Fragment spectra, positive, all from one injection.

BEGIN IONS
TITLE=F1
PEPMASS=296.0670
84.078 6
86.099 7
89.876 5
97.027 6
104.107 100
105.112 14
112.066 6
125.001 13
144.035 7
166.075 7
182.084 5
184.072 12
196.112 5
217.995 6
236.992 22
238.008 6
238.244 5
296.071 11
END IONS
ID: Assigned ions: 236.992 C5H11KO6P+, 184.072 C5H15NO4P+, 104.107 C5H14NO+, 97.027 C5H5O2+. Likely Glycero-3-phosphocholine, C[N+](C)(C)CCOP(=O)([O-])OCC(O)CO (C8H20NO6P, [M+K]+). Retention time: 0.3 min.
Possible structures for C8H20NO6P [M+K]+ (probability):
- Glycero-3-phosphocholine, C[N+](C)(C)CCOP(=O)([O-])OCC(O)CO: 0.82
- none of these: 0.18

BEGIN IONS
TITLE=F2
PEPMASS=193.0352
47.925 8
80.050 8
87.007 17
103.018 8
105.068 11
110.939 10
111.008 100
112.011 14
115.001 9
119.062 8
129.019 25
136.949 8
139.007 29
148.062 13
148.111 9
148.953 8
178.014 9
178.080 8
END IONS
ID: Fragments: 129.019 C5H5O4+, 111.008 C5H3O3+, 87.007 C3H3O3+. Tentatively Citric acid, O=C(O)CC(O)(CC(=O)O)C(=O)O (C6H8O7, [M+H]+). Retention time: 0.4 min.
Possible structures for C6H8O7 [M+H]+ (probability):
- Citric acid, O=C(O)CC(O)(CC(=O)O)C(=O)O: 0.58
- none of these: 0.42

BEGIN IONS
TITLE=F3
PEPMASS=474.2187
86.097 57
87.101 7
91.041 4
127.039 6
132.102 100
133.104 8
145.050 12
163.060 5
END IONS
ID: Best ion formula, uncertain: C18H36NO13+. This ion alone may not settle the call. Retention time: 0.4 min.

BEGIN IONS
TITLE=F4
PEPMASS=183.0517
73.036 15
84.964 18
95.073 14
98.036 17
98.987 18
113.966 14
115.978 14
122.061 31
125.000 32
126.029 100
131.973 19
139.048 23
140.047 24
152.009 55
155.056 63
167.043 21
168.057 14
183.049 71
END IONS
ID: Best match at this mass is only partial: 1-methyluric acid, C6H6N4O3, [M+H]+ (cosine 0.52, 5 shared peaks). Candidate ion formulas, none certain: C6H7N4O3+ (35% of fragment height). If right, neutral C6H6N4O3, [M+H]+. If C6H7N4O3+: peaks explained: 155.056 C5H7N4O2+, 140.047 C5H6N3O2+, 126.029 C4H4N3O2+. Mass differences fit CO to 155.056, CH5N to 152.009, HNCO to 140.047. Retention time: 0.5 min.

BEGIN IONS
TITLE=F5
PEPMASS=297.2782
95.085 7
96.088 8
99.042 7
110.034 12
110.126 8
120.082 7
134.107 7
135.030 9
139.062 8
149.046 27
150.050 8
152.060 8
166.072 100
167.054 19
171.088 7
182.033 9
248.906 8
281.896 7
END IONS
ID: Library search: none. No confident formula. Retention time: 0.6 min.

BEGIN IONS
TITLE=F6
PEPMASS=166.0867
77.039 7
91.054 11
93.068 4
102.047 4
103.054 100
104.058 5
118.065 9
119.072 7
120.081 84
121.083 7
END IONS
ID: Tentatively Phenylalanine, NC(Cc1ccccc1)C(=O)O (C9H11NO2, [M+H]+). Retention time: 0.6 min.
Possible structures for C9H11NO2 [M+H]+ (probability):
- Phenylalanine, NC(Cc1ccccc1)C(=O)O: 0.66
- none of these: 0.34

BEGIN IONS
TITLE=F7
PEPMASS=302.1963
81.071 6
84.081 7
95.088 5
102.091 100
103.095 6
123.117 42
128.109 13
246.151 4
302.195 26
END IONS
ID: Peaks explained: 128.109 C7H14NO+, 123.117 C9H15+, 102.091 C5H12NO+. Tentatively CC1(C)CC(OC(=O)CCC(=O)O)CC(C)(C)N1CCO (C15H27NO5, [M+H]+). Retention time: 0.9 min.
Possible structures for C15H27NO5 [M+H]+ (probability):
- CC1(C)CC(OC(=O)CCC(=O)O)CC(C)(C)N1CCO: 0.62
- CC1(C)CC(O)CC(C)(C)N1CCOC(=O)CCC(=O)O: 0.05
- CCON1C(C)(C)CC(OC(=O)CCC(=O)O)CC1(C)C: 0.04
- CC(O)N1C(C)(C)CC(OC(=O)CCC(=O)O)CC1(C)C: 0.03
- none of these: 0.26

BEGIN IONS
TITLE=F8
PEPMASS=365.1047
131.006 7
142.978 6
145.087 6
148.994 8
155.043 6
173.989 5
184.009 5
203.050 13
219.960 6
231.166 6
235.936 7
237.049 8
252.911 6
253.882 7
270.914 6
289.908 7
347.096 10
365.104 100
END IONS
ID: Best ion formula, uncertain: C12H22NaO11+. This scan alone may not settle the call. Retention time: 1.0 min.

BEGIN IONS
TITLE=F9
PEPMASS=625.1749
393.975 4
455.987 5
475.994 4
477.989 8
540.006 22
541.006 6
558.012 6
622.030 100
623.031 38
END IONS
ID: Ion formula C28H33O16+; adduct and structure open. Much of the strong signal is not assigned to this ion. Retention time: 1.1 min.

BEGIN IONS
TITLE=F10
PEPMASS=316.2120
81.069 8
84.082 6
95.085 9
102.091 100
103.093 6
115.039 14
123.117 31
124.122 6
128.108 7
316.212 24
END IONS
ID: Fragment formulas: 123.117 C9H15+, 115.039 C5H7O3+, 102.091 C5H12NO+, 95.085 C7H11+. Ion C16H30NO5+, likely [M+H]+ of C16H29NO5; structure open. Retention time: 2.5 min.
Possible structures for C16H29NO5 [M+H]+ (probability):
- COC(=O)CCC(=O)OCCN1C(C)(C)CC(O)CC1(C)C: 0.11
- CC1(C)CC(OC(=O)CCCC(=O)O)CC(C)(C)N1CCO (in silico): 0.03
- COC(=O)CCC(=O)OC1CC(C)(C)N(CCO)C(C)(C)C1 (in silico): 0.03
- none of these: 0.83

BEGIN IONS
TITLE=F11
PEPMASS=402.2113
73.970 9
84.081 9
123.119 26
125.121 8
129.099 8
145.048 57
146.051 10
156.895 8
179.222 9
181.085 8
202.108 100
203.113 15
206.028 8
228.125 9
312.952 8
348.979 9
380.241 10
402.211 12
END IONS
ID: Ion C19H32NO8+, likely [M+H]+ of C19H31NO8; structure open. Likely class: Carboxylic acids and derivatives. This scan alone may not settle the call. Retention time: 2.5 min.
Possible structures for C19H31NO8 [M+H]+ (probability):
- CC1(C)CC(OC(=O)CCC(=O)O)CC(C)(C)N1CCOC(=O)CCC(=O)O (in silico): 0.20
- none of these: 0.80

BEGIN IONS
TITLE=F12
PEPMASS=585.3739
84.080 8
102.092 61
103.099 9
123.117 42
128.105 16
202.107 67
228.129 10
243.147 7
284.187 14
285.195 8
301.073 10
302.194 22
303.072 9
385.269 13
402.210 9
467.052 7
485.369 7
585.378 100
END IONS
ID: Assigned ions: 202.107 C9H16NO4+, 102.092 C5H12NO+. Best ion formula, uncertain: C30H53N2O9+. Retention time: 2.8 min.
Possible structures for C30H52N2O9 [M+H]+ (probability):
- CC1(C)CC(OC(=O)CCC(=O)OC2CC(C)(C)N(CCOC(=O)CCC(=O)O)C(C)(C)C2)CC(C)(C)N1CCO (in silico): 0.10
- none of these: 0.90

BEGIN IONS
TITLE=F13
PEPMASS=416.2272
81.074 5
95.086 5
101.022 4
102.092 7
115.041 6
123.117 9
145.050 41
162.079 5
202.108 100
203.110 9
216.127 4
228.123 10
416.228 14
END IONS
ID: Fragments: 228.123 C11H18NO4+, 202.108 C9H16NO4+, 145.050 C6H9O4+, 123.117 C9H15+, 102.092 C5H12NO+, 95.086 C7H11+. Ion C20H34NO8+, likely [M+H]+ of C20H33NO8; structure open. Retention time: 3.1 min.
Possible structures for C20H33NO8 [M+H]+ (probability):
- COC(=O)CCC(=O)OC1CC(C)(C)N(CCOC(=O)CCC(=O)O)C(C)(C)C1 (in silico): 0.18
- none of these: 0.82

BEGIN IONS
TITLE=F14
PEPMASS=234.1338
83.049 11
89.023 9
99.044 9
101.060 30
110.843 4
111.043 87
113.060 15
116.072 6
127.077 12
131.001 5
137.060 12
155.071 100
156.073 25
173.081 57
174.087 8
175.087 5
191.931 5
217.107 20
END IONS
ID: Tentatively Lactone G (AA-DEG), O=C1CCCCC(=O)OCCOCCO1 (C10H16O5, [M+NH4]+). Retention time: 3.2 min.
Possible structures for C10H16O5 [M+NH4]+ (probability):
- Lactone G (AA-DEG), O=C1CCCCC(=O)OCCOCCO1: 0.67
- 6-O-ethenyl 1-O-(2-hydroxyethyl) hexanedioate, C=COC(=O)CCCCC(=O)OCCO: 0.07
- 6-(2-ethenoxyethoxy)-6-oxohexanoic acid, C=COCCOC(=O)CCCCC(=O)O: 0.04
- 8-(2-hydroxyethoxy)-1,4-dioxaspiro[4.5]decan-6-one, O=C1CC(OCCO)CCC12OCCO2: 0.03
- none of these: 0.19

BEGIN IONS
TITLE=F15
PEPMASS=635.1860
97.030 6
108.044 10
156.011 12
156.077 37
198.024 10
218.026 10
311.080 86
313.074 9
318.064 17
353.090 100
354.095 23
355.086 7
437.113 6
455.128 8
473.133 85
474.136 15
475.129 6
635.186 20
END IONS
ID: Assigned ions: 156.077 C6H10N3O2+, 156.011 C6H6NO2S+, 108.044 C6H6NO+. [M+H]+ of C24H34N4O14S; probably COc1cc(NS(=O)(=O)c2ccc(NC3OC(CO)C(OC4OC(CO)C(O)C(O)C4O)C(O)C3O)cc2)nc(OC)n1 or a near isomer. Retention time: 3.3 min.
Possible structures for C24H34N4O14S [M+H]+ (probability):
- COc1cc(NS(=O)(=O)c2ccc(NC3OC(CO)C(OC4OC(CO)C(O)C(O)C4O)C(O)C3O)cc2)nc(OC)n1: 0.73
- none of these: 0.27

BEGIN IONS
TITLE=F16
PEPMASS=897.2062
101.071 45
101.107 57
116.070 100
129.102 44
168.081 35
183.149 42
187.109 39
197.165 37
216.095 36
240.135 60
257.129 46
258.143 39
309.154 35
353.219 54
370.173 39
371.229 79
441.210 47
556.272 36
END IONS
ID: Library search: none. No confident formula. By mass alone: 116.070 C5H10NO2+, 101.107 C5H13N2+, 101.071 C4H9N2O+. Retention time: 3.4 min.

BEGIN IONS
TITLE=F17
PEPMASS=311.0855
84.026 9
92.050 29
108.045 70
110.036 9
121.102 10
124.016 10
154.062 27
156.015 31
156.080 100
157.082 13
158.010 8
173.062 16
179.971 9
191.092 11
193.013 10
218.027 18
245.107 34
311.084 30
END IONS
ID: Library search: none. No confident formula. By mass alone: 92.050 C6H6N+. Retention time: 4.1 min.

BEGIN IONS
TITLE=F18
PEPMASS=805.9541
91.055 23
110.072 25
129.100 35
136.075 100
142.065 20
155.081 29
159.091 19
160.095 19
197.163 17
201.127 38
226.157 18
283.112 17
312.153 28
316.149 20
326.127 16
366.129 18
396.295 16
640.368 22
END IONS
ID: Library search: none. No confident formula. By mass alone: 91.055 C7H7+. Commonly read as 91.055 (benzyl or tropylium), though other structures fit. Retention time: 4.3 min.

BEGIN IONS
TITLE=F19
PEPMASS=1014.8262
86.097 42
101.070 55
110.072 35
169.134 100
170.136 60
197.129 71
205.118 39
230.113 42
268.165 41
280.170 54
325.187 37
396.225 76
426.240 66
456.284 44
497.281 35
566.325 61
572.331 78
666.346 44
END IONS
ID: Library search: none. No confident formula. By mass alone: 101.070 C4H9N2O+, 86.097 C5H12N+. Commonly read as 86.097 (leucine or isoleucine immonium), though other structures fit. Retention time: 4.6 min.

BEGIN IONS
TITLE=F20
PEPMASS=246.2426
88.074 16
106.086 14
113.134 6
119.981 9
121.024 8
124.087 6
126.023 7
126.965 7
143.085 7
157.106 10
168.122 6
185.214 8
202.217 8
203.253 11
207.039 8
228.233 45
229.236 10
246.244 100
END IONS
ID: Peaks explained: 228.233 C14H30NO+, 106.086 C4H12NO2+. Best ion formula, uncertain: C14H32NO2+. Retention time: 4.6 min.

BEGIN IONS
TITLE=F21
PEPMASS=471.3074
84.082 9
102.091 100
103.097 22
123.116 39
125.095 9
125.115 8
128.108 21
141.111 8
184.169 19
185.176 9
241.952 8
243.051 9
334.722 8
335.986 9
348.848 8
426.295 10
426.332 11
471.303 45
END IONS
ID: Ion C24H43N2O7+, likely [M+H]+ of C24H42N2O7; structure open. This scan alone may not settle the call. Retention time: 4.8 min.

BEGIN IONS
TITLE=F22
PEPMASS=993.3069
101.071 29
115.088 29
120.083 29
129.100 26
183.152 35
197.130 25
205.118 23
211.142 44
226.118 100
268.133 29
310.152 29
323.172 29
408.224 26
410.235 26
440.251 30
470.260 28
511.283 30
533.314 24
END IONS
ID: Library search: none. No confident formula. By mass alone: 115.088 C5H11N2O+, 101.071 C4H9N2O+. Retention time: 5.1 min.

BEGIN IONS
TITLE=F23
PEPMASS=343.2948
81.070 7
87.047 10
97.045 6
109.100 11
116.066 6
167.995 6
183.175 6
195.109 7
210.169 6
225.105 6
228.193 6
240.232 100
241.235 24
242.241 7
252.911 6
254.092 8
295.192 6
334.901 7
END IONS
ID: Assigned ions: 240.232 C15H30NO+, 109.100 C8H13+, 81.070 C6H9+. Best ion formula, uncertain: C19H39N2O3+. Retention time: 5.3 min.

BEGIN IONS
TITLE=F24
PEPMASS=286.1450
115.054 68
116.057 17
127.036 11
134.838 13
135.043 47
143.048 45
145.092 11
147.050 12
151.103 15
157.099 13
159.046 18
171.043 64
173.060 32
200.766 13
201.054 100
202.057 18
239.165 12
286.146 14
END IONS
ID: Assigned ions: 201.054 C12H9O3+, 115.054 C9H7+. Likely Piperine, O=C(C=CC=Cc1ccc2c(c1)OCO2)N1CCCCC1 (C17H19NO3, [M+H]+). Likely class: Benzodioxoles. Retention time: 5.7 min.
Possible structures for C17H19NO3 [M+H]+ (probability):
- Piperine, O=C(C=CC=Cc1ccc2c(c1)OCO2)N1CCCCC1: 0.87
- none of these: 0.13

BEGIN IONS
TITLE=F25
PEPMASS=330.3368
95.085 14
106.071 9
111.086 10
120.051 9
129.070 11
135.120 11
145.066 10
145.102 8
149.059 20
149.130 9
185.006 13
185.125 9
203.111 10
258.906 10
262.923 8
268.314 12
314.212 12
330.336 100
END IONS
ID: Best ion formula, uncertain: C20H44NO2+. This scan alone may not settle the call. Retention time: 6.6 min.

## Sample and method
Organism or sample type: Homo sapiens
Acquired on: maXis
This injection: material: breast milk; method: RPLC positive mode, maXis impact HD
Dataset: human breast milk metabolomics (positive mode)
Keywords: breast milk, prenatal, drugs
Accession: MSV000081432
